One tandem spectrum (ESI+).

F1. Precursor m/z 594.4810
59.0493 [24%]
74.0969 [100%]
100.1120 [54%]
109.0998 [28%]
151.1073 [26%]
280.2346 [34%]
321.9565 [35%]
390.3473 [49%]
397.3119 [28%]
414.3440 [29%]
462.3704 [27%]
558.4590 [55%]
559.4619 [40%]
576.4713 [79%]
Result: Losses from the precursor: H2O to 576.4713, 2 H2O to 558.4590. Low-mass fragments fit 151.1073 C5H15N2O3+, 100.1120 C6H14N+, 74.0969 C4H12N+. Formula: undetermined. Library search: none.

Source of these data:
Source: Homo sapiens
Instrument: 6545 Q-TOF LC/MS
Study: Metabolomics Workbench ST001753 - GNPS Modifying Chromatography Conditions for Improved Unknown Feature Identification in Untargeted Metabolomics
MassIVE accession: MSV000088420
